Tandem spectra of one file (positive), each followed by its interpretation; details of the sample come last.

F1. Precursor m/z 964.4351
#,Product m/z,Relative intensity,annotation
1,69.0346,188,C4H5O+
2,155.0730,440,
3,241.1150,141,
4,259.1106,192,C19H15O+
5,261.1221,76,
6,327.1569,53,C20H23O4+
7,347.1478,91,C19H23O6+
8,413.1865,61,C31H25O+
9,414.1704,53,
10,497.8072,59,
11,499.2028,134,
12,517.2222,167,
13,587.2532,53,C24H43O16+
14,603.2431,82,C24H43O17+
15,647.2880,88,C30H47O15+
16,671.2741,104,C28H47O18+
17,689.2751,61,C24H49O22+
18,751.0972,159,
19,929.4123,59,
20,948.4137,63,
21,962.6419,53,
22,964.4377,1000,C44H70NO22+ (precursor)
Assignment: Best ion formula, uncertain: C44H70NO22+. This ion alone may not settle the call. RT 2.6 min.

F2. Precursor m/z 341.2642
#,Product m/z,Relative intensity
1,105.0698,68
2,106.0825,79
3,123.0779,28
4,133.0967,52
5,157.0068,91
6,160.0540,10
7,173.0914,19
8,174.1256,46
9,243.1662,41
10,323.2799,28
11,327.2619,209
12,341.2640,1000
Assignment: Ion formula C18H38NaO4+; adduct and structure open. This ion alone may not settle the call. RT 2.7 min.

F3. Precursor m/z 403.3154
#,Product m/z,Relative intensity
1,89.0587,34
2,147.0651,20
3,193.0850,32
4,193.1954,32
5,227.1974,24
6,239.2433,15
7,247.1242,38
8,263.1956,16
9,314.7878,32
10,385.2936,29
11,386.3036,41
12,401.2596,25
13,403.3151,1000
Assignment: Ion formula C24H44NaO3+; adduct and structure open. This ion alone may not settle the call. RT 2.9 min.

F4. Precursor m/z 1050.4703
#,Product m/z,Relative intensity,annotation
1,69.0319,42,C4H5O+
2,155.0690,78,C8H11O3+
3,241.1027,29,C19H13+
4,327.1422,13,C16H23O7+
5,345.1520,9,C16H25O8+
6,413.1747,8,C27H25O4+
7,431.1911,11,C20H31O10+
8,431.2197,5,C28H31O4+
9,499.2176,9,C24H35O11+
10,603.2770,6,C32H43O11+
11,1050.4791,1000,C48H76NO24+ (precursor)
Assignment: C48H76NO24+; most likely C48H72O24 as [M+NH4]+. No structure assigned. Likely class: Carboxylic acids and derivatives. This ion alone may not settle the call. RT 2.6 min.

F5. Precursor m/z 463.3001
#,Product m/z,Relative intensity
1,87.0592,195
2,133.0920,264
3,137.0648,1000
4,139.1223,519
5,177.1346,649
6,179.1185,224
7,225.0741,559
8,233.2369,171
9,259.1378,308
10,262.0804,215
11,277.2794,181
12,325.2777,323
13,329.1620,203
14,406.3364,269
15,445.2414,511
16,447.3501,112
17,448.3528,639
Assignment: Best ion formula, uncertain: C25H44NaO6+. This scan alone may not settle the call. RT 2.6 min.

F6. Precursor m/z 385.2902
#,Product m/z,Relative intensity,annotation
1,57.0316,33,
2,57.0695,30,C4H9+
3,59.0504,12,C3H7O+
4,71.0851,13,C5H11+
5,75.0449,117,C3H7O2+
6,81.0693,19,C6H9+
7,82.0746,16,
8,95.0865,26,C7H11+
9,97.0972,32,
10,101.0576,10,
11,131.0671,95,
12,137.1043,15,
13,137.1333,13,C10H17+
14,165.1685,23,
15,167.1472,11,
16,191.1711,24,
17,205.1569,17,
18,239.2376,124,C16H31O+ (loss of C4H11NaO4)
19,240.2389,36,
20,245.2244,14,C18H29+ (loss of C2H13NaO5)
21,313.2878,33,
22,385.2911,1000,C20H42NaO5+ (precursor)
Assignment: [M+Na]+ of C20H42O5; a weak lead is 3,6,9,12-Tetraoxatetracosan-1-ol, CCCCCCCCCCCCOCCOCCOCCOCCO or something close to it. Likely class: Organooxygen compounds. This ion alone may not settle the call. RT 2.7 min.

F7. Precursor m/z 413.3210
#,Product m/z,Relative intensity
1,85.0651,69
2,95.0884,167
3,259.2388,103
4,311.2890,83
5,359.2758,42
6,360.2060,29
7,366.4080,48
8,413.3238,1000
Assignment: Best ion formula, uncertain: C24H45O5+. This scan alone may not settle the call. RT 2.9 min.

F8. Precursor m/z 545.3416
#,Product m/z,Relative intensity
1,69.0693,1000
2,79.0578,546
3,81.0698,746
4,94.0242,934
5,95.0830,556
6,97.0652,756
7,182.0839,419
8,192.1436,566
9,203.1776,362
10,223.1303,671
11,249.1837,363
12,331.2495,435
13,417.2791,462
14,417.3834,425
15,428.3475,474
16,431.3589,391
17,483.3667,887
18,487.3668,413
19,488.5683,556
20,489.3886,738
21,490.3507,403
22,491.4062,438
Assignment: Low-mass fragments fit 81.0698 C6H9+, 69.0693 C5H9+. Formula: undetermined. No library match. RT 2.9 min.

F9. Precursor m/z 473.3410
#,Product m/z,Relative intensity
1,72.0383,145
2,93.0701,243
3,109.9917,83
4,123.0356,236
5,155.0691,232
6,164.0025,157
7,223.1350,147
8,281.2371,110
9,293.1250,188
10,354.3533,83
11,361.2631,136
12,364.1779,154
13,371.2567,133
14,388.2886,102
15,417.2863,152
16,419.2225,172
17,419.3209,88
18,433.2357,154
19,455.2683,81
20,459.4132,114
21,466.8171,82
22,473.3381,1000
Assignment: Ion formula C24H50NaO7+; adduct and structure open. This ion alone may not settle the call. RT 2.6 min.

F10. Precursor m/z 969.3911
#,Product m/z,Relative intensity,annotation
1,155.0660,16,C6H12NaO3+
2,281.0908,48,C19H14NaO+
3,367.2742,13,
4,453.1651,17,
5,625.2281,8,
6,964.0566,9,
7,969.3940,1000,C44H66NaO22+ (precursor)
Assignment: C44H66NaO22+; most likely C44H66O22 as [M+Na]+. No structure assigned. This scan alone may not settle the call. RT 2.6 min.
Chance of each structure for C44H66O22 [M+Na]+: CC1CC(=O)OC(C)CC(=O)OC(C)CC(=O)OC(C)CC(=O)OC(C)CC(=O)OC(C)CC(=O)OC(C)CC(=O)OC(C)CC(=O)OC(C)CC(=O)OC(C)CC(=O)OC(C)CC(=O)O1 (in silico) (0.13) | not listed (0.87)

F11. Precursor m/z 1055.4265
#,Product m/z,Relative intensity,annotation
1,155.0724,7,
2,195.0549,9,
3,195.0701,8,
4,227.1595,6,C11H24NaO3+
5,281.0989,34,
6,367.1325,37,
7,453.1704,24,
8,539.2054,23,
9,625.2479,12,
10,626.2418,9,
11,711.2894,21,
12,797.3116,6,
13,883.3429,5,
14,884.3655,10,
15,969.3889,14,
16,969.4373,6,C47H69O21+ (loss of CH3NaO3)
17,1055.4346,1000,C48H72NaO24+ (precursor)
Assignment: Best ion formula, uncertain: C48H72NaO24+. Likely class: Carboxylic acids and derivatives. RT 2.6 min.

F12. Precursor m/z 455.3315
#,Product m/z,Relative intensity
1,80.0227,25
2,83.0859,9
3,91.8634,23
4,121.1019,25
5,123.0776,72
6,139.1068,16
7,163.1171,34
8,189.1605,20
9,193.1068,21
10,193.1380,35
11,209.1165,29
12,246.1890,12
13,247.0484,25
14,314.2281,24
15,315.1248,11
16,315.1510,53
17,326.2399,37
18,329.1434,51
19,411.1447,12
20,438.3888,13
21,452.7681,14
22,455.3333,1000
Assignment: Best ion formula, uncertain: C24H48NaO6+. This scan alone may not settle the call. RT 2.9 min.

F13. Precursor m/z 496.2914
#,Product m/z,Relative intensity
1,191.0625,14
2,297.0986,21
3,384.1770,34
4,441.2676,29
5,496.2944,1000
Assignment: Best ion formula, uncertain: C28H44NNaO3P+. This ion alone may not settle the call. RT 3.0 min.

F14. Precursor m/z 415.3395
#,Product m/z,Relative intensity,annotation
1,55.0527,182,C4H7+
2,57.0334,1000,C3H5O+
3,57.0694,937,C4H9+
4,58.0782,52,
5,67.0538,69,C5H7+
6,70.0729,98,
7,71.0857,55,C5H11+
8,75.0457,196,
9,83.0846,322,C6H11+
10,85.1018,65,C6H13+
11,109.1028,133,
12,135.1181,20,
13,234.1551,64,
14,345.2257,40,
Assignment: C24H47O5+; most likely C24H46O5 as [M+H]+. No structure assigned. Likely class: Glycerolipids. RT 2.9 min.

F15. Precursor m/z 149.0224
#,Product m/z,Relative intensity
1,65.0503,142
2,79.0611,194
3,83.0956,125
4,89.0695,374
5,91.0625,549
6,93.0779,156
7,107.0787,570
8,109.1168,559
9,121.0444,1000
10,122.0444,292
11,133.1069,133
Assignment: Ion formula C8H5O3+; adduct and structure open. This scan alone may not settle the call. RT 2.6 min.

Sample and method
Organism or sample type: Antarctic bacteria
Acquired on: Agilent QTOF
Study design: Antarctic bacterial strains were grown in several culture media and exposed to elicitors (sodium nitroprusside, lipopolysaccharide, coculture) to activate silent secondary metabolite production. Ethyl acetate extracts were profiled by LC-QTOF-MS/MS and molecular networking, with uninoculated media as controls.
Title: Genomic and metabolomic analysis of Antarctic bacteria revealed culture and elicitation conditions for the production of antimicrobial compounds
